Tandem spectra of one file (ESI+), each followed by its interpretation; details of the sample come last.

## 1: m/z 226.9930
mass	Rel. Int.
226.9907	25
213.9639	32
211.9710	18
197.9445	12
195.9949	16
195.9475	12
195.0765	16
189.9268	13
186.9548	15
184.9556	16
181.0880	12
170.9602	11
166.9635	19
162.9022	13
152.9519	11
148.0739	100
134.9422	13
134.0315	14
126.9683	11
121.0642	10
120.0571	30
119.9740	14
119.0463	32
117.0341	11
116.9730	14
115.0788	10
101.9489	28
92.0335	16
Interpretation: Tentative composition C7H8BrN4+. Much of the strong signal is not assigned to this ion. Retention time: 1.7 min.

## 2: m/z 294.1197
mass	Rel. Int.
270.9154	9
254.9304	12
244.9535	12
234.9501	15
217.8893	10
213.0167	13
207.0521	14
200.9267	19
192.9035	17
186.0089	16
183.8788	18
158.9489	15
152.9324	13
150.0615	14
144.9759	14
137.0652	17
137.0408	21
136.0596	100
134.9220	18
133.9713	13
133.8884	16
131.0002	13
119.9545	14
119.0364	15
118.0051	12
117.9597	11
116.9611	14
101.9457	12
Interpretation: Composition C12H16N5O4+; not identified further. This scan alone may not settle the call. Much of the strong signal is not assigned to this ion. Retention time: 2.8 min.

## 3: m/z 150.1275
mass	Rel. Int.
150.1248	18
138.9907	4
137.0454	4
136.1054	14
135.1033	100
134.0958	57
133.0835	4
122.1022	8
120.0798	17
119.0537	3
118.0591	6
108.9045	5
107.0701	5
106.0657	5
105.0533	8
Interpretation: Tentative composition C10H16N+. This scan alone may not settle the call. Retention time: 3.9 min.
Peaks:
- 106.0657 C7H8N+ (loss of C3H8)
- 120.0798 C8H10N+ (loss of C2H6)
- 134.0958 C9H12N+ (loss of CH4)

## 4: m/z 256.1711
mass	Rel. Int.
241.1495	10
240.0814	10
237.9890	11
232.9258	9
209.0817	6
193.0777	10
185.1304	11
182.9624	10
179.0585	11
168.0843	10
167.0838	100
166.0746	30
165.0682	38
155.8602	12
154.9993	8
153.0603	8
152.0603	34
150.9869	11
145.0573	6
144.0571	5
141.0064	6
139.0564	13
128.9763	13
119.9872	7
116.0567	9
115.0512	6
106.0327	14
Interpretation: Composition C17H22NO+; not identified further. Much of the strong signal is not assigned to this ion. Retention time: 4.1 min.

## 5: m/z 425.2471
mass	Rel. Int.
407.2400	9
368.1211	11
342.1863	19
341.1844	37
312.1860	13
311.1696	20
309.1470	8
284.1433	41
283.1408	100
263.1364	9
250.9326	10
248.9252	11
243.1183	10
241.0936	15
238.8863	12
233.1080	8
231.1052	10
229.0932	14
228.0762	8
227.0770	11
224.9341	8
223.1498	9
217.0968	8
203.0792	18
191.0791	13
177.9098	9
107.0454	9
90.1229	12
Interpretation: C25H33N2O4+; most likely C25H32N2O4 as [M+H]+. No structure assigned. This scan alone may not settle the call. Retention time: 4.4 min.
Peaks:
- 107.0454 C2H7N2O3+
- 191.0791 C10H11N2O2+
- 203.0792 C11H11N2O2+
- 217.0968 C12H13N2O2+
- 223.1498 C17H19+
- 233.1080 C16H13N2+
- 241.0936 C14H13N2O2+
- 263.1364 C14H19N2O3+
- 283.1408 C17H19N2O2+
- 309.1470 C20H21O3+
- 341.1844 C20H25N2O3+ (loss of C5H8O)
- 342.1863 C24H24NO+ (loss of CH9NO3)

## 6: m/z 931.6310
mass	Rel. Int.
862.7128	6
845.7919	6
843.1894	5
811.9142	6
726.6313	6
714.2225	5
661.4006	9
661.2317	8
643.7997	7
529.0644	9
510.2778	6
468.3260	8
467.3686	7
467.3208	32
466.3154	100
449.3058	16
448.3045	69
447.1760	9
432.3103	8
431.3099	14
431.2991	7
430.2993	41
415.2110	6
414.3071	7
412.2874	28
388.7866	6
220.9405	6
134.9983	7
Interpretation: Tentative composition C52H87N2O12+. Retention time: 4.7 min.
Peaks:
- 431.2991 C23H43O7+
- 432.3103 C26H42NO4+
- 448.3045 C26H42NO5+
- 466.3154 C26H44NO6+
- 726.6313 C47H84NO4+

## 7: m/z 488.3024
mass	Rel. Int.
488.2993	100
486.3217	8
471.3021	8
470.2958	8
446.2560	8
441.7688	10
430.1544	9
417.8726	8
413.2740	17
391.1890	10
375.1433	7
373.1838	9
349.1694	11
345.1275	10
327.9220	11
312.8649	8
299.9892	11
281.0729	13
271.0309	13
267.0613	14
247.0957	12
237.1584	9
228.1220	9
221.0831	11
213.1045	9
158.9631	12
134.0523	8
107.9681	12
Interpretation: Tentative composition C26H43NNaO6+. This scan alone may not settle the call. Retention time: 4.7 min.

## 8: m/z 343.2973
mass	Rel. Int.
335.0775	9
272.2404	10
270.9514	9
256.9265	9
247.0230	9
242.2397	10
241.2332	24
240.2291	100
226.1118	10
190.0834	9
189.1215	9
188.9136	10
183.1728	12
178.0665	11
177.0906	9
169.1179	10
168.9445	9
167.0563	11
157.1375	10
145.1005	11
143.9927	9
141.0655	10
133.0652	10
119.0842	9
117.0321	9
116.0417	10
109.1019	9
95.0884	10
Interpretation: Tentative composition C19H39N2O3+. Retention time: 5.1 min.
Peaks:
- 109.1019 C8H13+
- 117.0321 C8H5O+
- 119.0842 C9H11+
- 133.0652 C9H9O+
- 141.0655 C6H9N2O2+
- 145.1005 C11H13+
- 177.0906 C11H13O2+
- 183.1728 C12H23O+
- 189.1215 C8H17N2O3+
- 240.2291 C15H30NO+

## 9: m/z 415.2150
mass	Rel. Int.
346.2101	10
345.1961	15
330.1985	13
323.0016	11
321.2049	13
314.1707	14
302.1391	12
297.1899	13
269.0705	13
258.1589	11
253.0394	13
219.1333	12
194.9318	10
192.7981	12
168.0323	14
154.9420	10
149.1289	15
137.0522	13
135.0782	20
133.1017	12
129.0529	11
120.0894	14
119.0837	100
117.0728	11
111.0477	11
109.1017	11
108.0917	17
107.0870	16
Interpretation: Tentative composition C24H31O6+. Retention time: 5.7 min.

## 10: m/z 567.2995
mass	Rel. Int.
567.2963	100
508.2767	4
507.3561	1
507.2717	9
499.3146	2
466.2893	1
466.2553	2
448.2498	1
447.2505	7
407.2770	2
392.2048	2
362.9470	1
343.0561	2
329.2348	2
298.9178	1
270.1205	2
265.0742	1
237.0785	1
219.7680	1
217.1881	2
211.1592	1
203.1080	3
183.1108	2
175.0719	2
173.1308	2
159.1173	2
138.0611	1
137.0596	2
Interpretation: Tentative composition C31H44NaO8+. This scan alone may not settle the call. Retention time: 5.8 min.
Peaks:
- 137.0596 C8H9O2+
- 159.1173 C12H15+
- 175.0719 C9H12NaO2+
- 203.1080 C13H15O2+
- 329.2348 C18H33O5+
- 567.2963 C31H44NaO8+ precursor

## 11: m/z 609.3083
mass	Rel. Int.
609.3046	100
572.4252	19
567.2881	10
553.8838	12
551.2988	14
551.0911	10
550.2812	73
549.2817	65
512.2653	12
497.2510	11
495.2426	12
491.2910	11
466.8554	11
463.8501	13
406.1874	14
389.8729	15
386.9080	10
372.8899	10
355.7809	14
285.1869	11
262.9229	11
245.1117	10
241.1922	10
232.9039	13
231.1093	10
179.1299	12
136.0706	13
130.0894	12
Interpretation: Tentative composition C33H46NaO9+. This scan alone may not settle the call. Much of the strong signal is not assigned to this ion. Retention time: 6.1 min.

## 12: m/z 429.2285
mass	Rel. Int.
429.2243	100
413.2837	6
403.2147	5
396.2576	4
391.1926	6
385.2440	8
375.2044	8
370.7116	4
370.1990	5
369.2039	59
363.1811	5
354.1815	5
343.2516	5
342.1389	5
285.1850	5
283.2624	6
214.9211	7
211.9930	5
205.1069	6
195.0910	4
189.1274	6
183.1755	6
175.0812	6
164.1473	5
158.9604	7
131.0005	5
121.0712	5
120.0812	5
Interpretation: Tentative composition C23H34NaO6+. This scan alone may not settle the call. Retention time: 6.7 min.
Peaks:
- 183.1755 C12H23O+
- 189.1274 C13H17O+
- 205.1069 C9H17O5+
- 363.1811 C20H27O6+ (loss of C3H7Na)
- 429.2243 C23H34NaO6+ precursor

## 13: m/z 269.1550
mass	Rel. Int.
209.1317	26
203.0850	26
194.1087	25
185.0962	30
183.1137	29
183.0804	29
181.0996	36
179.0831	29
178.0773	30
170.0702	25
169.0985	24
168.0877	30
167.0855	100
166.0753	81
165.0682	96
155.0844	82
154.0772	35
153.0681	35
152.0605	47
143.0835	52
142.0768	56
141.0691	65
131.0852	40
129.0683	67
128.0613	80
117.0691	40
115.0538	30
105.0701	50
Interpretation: Tentative composition C18H21O2+. Retention time: 6.7 min.
Peaks:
- 105.0701 C8H9+
- 115.0538 C9H7+
- 117.0691 C9H9+
- 129.0683 C10H9+
- 131.0852 C10H11+
- 141.0691 C11H9+
- 143.0835 C11H11+
- 153.0681 C12H9+
- 155.0844 C12H11+
- 165.0682 C13H9+
- 167.0855 C13H11+
- 179.0831 C14H11+ (loss of C4H10O2)
- 181.0996 C14H13+ (loss of C4H8O2)
- 183.0804 C13H11O+ (loss of C5H10O)
- 185.0962 C13H13O+ (loss of C5H8O)
- 203.0850 C16H11+ (loss of C2H10O2)
- 209.1317 C16H17+ (loss of C2H4O2)

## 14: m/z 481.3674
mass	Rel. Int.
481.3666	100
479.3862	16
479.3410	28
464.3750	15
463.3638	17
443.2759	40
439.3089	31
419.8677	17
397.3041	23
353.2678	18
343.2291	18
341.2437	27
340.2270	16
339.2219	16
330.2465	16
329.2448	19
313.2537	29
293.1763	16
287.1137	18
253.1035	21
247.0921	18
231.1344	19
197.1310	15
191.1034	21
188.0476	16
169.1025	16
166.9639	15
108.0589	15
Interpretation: Tentative composition C30H50NaO3+. This scan alone may not settle the call. Much of the strong signal is not assigned to this ion. Retention time: 7.8 min.

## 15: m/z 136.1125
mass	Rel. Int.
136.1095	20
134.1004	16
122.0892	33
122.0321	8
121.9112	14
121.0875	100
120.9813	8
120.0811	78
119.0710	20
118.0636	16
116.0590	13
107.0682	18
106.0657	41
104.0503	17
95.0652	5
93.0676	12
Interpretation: Composition C9H14N+; not identified further. Class: Pyridines and derivatives. This scan alone may not settle the call. Retention time: 8.5 min.
Peaks:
- 106.0657 C7H8N+ (loss of C2H6)
- 120.0811 C8H10N+ (loss of CH4)

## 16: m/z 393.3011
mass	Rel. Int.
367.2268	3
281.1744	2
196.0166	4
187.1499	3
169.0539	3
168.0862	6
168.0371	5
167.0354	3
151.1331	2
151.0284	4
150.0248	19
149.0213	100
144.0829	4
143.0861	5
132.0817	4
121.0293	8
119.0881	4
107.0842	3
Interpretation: C22H42NaO4+; most likely C22H42O4 as [M+Na]+. No structure assigned. Retention time: 9.2 min.
Peaks:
- 143.0861 C11H11+
Possible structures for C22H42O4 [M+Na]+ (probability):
- Dioctyl adipate, CCCCCCCCOC(=O)CCCCC(=O)OCCCCCCCC (0.22)
- none of these (0.78)

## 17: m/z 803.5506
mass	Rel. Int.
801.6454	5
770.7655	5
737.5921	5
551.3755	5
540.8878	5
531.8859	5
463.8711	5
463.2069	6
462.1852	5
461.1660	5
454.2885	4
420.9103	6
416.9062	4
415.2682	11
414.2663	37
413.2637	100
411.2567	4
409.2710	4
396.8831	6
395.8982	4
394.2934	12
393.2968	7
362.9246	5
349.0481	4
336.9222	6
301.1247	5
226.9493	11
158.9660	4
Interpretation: Tentative composition C48H76NaO8+. Retention time: 9.3 min.
Peaks:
- 411.2567 C26H35O4+
- 463.2069 C26H32NaO6+

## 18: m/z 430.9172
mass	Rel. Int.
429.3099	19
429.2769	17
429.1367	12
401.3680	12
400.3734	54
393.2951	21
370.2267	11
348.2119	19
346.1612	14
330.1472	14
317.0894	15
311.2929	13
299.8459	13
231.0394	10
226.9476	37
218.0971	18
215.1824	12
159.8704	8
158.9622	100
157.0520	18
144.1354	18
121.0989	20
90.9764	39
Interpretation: Reads as inorganic or metal-containing ion. This scan alone may not settle the call. Retention time: 9.3 min.

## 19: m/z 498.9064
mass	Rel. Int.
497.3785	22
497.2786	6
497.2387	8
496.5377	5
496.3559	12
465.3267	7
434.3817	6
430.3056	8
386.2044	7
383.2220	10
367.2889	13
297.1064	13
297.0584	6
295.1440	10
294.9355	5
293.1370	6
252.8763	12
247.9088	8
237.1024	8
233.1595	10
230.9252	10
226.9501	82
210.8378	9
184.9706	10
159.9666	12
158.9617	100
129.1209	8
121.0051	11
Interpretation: Reads as inorganic or metal-containing ion. This scan alone may not settle the call. Retention time: 9.3 min.

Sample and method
Species named by the depositors: Scleractinia
Instrument: maXis
Preparation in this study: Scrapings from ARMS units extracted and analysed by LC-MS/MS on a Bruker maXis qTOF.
Run details: material: ARMS unit scrapings; method: maXis qTOF LC-MS; setting: coral reef with pH gradient, Papua New Guinea
Title: Papua New Guinea pH gradient ARMS
Tags: marine, coral, ARMS
